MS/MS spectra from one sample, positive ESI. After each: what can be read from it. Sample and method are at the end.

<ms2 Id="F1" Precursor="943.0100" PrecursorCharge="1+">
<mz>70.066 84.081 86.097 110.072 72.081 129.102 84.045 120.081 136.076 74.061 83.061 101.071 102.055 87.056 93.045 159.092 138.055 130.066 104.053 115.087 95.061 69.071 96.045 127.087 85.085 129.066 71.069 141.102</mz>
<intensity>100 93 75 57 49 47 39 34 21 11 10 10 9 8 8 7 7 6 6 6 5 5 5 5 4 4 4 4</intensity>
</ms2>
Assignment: Fragments with one fitting formula: 159.092 C10H11N2+, 130.066 C9H8N+, 120.081 C8H10N+, 115.087 C5H11N2O+, 110.072 C5H8N3+, 102.055 C4H8NO2+, 101.071 C4H9N2O+, 93.045 C5H5N2+, 87.056 C3H7N2O+, 86.097 C5H12N+, 84.081 C5H10N+, 84.045 C4H6NO+, 83.061 C4H7N2+, 74.061 C3H8NO+, 72.081 C4H10N+, 70.066 C4H8N+. Eluted at 366 s.

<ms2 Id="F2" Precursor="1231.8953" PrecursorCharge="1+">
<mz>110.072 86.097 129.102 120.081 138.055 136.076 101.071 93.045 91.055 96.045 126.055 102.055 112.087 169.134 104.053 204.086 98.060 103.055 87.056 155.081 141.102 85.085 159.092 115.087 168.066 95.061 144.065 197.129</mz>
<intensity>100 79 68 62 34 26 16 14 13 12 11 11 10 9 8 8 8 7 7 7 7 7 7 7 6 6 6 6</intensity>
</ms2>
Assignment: Fragments with one fitting formula: 159.092 C10H11N2+, 144.065 C6H10NO3+, 126.055 C6H8NO2+, 120.081 C8H10N+, 115.087 C5H11N2O+, 112.087 C5H10N3+, 110.072 C5H8N3+, 103.055 C8H7+, 102.055 C4H8NO2+, 101.071 C4H9N2O+, 98.060 C5H8NO+, 96.045 C5H6NO+, 95.061 C5H7N2+, 93.045 C5H5N2+, 91.055 C7H7+, 87.056 C3H7N2O+, 86.097 C5H12N+. Eluted at 362 s.

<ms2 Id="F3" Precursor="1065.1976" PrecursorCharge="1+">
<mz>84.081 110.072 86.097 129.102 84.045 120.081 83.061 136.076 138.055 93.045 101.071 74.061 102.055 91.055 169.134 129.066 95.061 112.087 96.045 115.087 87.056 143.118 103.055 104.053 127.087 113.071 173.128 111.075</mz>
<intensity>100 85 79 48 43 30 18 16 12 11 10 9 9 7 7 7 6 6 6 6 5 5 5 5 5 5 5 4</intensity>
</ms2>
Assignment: Fragments with one fitting formula: 129.066 C5H9N2O2+, 120.081 C8H10N+, 115.087 C5H11N2O+, 112.087 C5H10N3+, 110.072 C5H8N3+, 103.055 C8H7+, 102.055 C4H8NO2+, 101.071 C4H9N2O+, 96.045 C5H6NO+, 95.061 C5H7N2+, 93.045 C5H5N2+, 91.055 C7H7+, 87.056 C3H7N2O+, 86.097 C5H12N+, 84.081 C5H10N+, 84.045 C4H6NO+, 83.061 C4H7N2+, 74.061 C3H8NO+. Eluted at 364 s.

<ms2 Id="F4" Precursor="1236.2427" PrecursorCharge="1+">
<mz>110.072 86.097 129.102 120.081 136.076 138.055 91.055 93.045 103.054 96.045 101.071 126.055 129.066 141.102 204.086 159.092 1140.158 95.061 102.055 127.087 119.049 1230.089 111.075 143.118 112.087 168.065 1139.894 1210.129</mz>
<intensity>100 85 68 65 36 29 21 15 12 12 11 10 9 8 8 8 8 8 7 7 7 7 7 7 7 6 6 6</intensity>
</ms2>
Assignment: Fragments with one fitting formula: 159.092 C10H11N2+, 129.066 C5H9N2O2+, 120.081 C8H10N+, 112.087 C5H10N3+, 110.072 C5H8N3+, 103.054 C8H7+, 102.055 C4H8NO2+, 101.071 C4H9N2O+, 96.045 C5H6NO+, 95.061 C5H7N2+, 93.045 C5H5N2+, 91.055 C7H7+, 86.097 C5H12N+. Eluted at 366 s.

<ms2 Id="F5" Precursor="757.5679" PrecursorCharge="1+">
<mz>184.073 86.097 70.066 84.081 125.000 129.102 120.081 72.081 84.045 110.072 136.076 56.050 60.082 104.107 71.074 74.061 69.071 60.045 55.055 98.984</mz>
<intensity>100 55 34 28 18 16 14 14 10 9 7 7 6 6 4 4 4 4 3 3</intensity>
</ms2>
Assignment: Fragments with one fitting formula: 120.081 C8H10N+, 110.072 C5H8N3+, 104.107 C5H14NO+, 86.097 C5H12N+, 84.081 C5H10N+, 84.045 C4H6NO+, 72.081 C4H10N+, 70.066 C4H8N+, 60.082 C3H10N+, 56.050 C3H6N+. Eluted at 353 s.

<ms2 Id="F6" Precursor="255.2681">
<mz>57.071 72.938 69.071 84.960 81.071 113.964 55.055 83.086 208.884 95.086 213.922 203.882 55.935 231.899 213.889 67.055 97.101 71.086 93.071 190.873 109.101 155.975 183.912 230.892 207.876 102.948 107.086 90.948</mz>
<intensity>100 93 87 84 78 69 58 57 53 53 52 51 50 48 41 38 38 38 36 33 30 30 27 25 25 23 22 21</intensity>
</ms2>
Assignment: Tentative composition C17H35O+. Eluted at 13 s.

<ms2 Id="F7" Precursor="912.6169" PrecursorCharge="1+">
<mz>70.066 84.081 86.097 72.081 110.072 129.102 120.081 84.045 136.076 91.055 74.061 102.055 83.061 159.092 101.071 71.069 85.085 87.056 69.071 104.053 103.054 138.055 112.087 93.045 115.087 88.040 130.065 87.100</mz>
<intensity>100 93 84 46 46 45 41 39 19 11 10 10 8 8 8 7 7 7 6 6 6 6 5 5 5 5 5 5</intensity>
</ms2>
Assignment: Fragments with one fitting formula: 159.092 C10H11N2+, 120.081 C8H10N+, 115.087 C5H11N2O+, 112.087 C5H10N3+, 110.072 C5H8N3+, 103.054 C8H7+, 102.055 C4H8NO2+, 101.071 C4H9N2O+, 93.045 C5H5N2+, 91.055 C7H7+, 88.040 C3H6NO2+, 87.056 C3H7N2O+, 86.097 C5H12N+, 84.081 C5H10N+, 84.045 C4H6NO+, 83.061 C4H7N2+, 74.061 C3H8NO+, 72.081 C4H10N+, 70.066 C4H8N+, 69.071 C5H9+. Eluted at 364 s.

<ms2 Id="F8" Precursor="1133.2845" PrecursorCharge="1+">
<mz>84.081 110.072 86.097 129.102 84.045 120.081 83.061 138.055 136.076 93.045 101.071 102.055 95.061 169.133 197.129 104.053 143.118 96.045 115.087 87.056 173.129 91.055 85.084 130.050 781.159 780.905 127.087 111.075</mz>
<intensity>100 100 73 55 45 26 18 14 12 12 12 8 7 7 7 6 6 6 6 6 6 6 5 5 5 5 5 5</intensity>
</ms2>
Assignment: Fragments with one fitting formula: 130.050 C5H8NO3+, 120.081 C8H10N+, 115.087 C5H11N2O+, 110.072 C5H8N3+, 102.055 C4H8NO2+, 101.071 C4H9N2O+, 96.045 C5H6NO+, 95.061 C5H7N2+, 93.045 C5H5N2+, 91.055 C7H7+, 87.056 C3H7N2O+, 86.097 C5H12N+, 84.081 C5H10N+, 84.045 C4H6NO+, 83.061 C4H7N2+. Eluted at 362 s.

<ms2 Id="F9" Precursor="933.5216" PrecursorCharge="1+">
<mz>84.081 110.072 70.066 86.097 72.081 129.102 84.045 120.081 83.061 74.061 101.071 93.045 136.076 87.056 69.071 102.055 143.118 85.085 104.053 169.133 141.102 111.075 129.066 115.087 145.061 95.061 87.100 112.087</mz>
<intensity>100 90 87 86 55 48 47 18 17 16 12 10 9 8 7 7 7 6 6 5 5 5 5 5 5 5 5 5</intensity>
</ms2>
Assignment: Fragments with one fitting formula: 120.081 C8H10N+, 110.072 C5H8N3+, 102.055 C4H8NO2+, 101.071 C4H9N2O+, 93.045 C5H5N2+, 87.056 C3H7N2O+, 86.097 C5H12N+, 84.081 C5H10N+, 84.045 C4H6NO+, 83.061 C4H7N2+, 74.061 C3H8NO+, 72.081 C4H10N+, 70.066 C4H8N+, 69.071 C5H9+. Eluted at 360 s.

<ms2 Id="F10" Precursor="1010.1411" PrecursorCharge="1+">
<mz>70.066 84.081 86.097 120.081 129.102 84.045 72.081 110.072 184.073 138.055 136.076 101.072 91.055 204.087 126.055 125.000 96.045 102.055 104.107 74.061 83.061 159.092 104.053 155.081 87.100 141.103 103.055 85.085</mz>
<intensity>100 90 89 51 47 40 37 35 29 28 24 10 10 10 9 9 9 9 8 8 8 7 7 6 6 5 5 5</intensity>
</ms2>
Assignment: Fragments with one fitting formula: 159.092 C10H11N2+, 141.103 C7H13N2O+, 126.055 C6H8NO2+, 120.081 C8H10N+, 110.072 C5H8N3+, 104.107 C5H14NO+, 102.055 C4H8NO2+, 101.072 C4H9N2O+, 96.045 C5H6NO+, 91.055 C7H7+, 86.097 C5H12N+, 84.081 C5H10N+, 84.045 C4H6NO+, 83.061 C4H7N2+, 74.061 C3H8NO+, 72.081 C4H10N+, 70.066 C4H8N+. Eluted at 350 s.

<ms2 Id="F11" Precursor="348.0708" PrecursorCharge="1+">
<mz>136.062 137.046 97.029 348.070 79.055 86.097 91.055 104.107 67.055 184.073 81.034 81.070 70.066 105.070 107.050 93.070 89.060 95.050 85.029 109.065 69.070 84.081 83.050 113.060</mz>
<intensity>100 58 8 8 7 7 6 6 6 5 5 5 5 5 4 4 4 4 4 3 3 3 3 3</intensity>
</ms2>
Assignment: Likely adenosine 5'-monophosphate, Nc1ncnc2c1ncn2C1OC(COP(=O)(O)O)C(O)C1O or a close isomer (C10H14N5O7P, [M+H]+). Likely class: Purine nucleotides. Eluted at 139 s.
Ranked candidates for C10H14N5O7P [M+H]+: 0.29 adenosine 5'-monophosphate, Nc1ncnc2c1ncn2C1OC(COP(=O)(O)O)C(O)C1O | 0.06 2'-Adenylic acid, Nc1ncnc2c1ncn2C1OC(CO)C(O)C1OP(=O)(O)O | 0.06 3'-AMP, Nc1ncnc2c1ncn2C1OC(CO)C(OP(=O)(O)O)C1O | 0.04 Nc1ncnc2c1ncn2C1(O)OCC(OCP(=O)(O)O)C1O | 0.03 7-(5-O-phosphono-ribofuranosyl)-7H-purin-2-amine, N=c1nc2ncn(C3OC(COP(=O)(O)O)C(O)C3O)c2c[nH]1 | 0.52 not listed
Fragment ions: 348.070 precursor | 137.046 C5H5N4O+ | 107.050 C7H7O+ | 97.029 C5H5O2+ | 93.070 C7H9+ | 91.055 C7H7+ | 86.097 C5H12N+ | 81.070 C6H9+ | 81.034 C5H5O+ | 79.055 C6H7+ | 70.066 C4H8N+ | 67.055 C5H7+

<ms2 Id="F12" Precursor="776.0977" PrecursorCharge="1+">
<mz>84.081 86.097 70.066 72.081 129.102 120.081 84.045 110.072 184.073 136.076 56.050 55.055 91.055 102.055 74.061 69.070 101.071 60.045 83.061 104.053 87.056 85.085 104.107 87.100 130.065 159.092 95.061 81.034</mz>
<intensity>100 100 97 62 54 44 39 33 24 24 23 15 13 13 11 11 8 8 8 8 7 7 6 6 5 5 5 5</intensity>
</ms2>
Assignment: Fragments with one fitting formula: 159.092 C10H11N2+, 130.065 C9H8N+, 120.081 C8H10N+, 110.072 C5H8N3+, 104.107 C5H14NO+, 102.055 C4H8NO2+, 101.071 C4H9N2O+, 91.055 C7H7+, 87.056 C3H7N2O+, 86.097 C5H12N+, 84.081 C5H10N+, 84.045 C4H6NO+, 83.061 C4H7N2+, 74.061 C3H8NO+, 72.081 C4H10N+, 70.066 C4H8N+, 69.070 C5H9+, 60.045 C2H6NO+, 56.050 C3H6N+, 55.055 C4H7+. Eluted at 358 s.

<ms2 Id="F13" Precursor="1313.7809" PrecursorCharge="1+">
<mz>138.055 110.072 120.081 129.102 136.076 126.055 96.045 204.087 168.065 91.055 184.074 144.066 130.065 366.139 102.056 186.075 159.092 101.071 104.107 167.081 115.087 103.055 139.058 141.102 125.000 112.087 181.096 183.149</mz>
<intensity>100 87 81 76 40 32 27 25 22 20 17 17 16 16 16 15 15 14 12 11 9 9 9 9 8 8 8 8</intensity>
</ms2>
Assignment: Fragments with one fitting formula: 159.092 C10H11N2+, 144.066 C6H10NO3+, 130.065 C9H8N+, 120.081 C8H10N+, 115.087 C5H11N2O+, 112.087 C5H10N3+, 110.072 C5H8N3+, 104.107 C5H14NO+, 103.055 C8H7+, 102.056 C4H8NO2+, 101.071 C4H9N2O+, 96.045 C5H6NO+, 91.055 C7H7+. Eluted at 353 s.

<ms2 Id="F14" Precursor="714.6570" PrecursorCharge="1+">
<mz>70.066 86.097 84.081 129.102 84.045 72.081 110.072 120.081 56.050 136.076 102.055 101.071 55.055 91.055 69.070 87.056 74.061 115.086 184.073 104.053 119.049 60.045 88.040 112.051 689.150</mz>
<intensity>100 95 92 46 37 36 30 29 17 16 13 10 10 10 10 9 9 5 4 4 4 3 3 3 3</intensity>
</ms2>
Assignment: Tentative formulas, best first: C43H88NO6+, score 0.21. Fragments with one fitting formula: 120.081 C8H10N+, 110.072 C5H8N3+, 102.055 C4H8NO2+, 101.071 C4H9N2O+, 91.055 C7H7+, 87.056 C3H7N2O+, 86.097 C5H12N+, 84.081 C5H10N+, 84.045 C4H6NO+, 74.061 C3H8NO+, 72.081 C4H10N+, 70.066 C4H8N+, 69.070 C5H9+, 56.050 C3H6N+, 55.055 C4H7+. Eluted at 364 s.

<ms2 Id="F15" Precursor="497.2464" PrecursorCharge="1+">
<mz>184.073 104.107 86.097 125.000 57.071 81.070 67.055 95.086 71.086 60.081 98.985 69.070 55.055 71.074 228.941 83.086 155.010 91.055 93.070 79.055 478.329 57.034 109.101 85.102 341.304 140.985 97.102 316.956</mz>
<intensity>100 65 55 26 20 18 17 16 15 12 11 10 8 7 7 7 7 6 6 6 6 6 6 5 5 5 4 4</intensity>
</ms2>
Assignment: Fragments with one fitting formula: 109.101 C8H13+, 104.107 C5H14NO+, 95.086 C7H11+, 93.070 C7H9+, 91.055 C7H7+, 86.097 C5H12N+, 85.102 C6H13+, 83.086 C6H11+, 81.070 C6H9+, 79.055 C6H7+, 71.086 C5H11+, 69.070 C5H9+, 67.055 C5H7+, 60.081 C3H10N+, 57.071 C4H9+, 57.034 C3H5O+, 55.055 C4H7+. Eluted at 345 s.

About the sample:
Acquired on: Q Exactive
Sample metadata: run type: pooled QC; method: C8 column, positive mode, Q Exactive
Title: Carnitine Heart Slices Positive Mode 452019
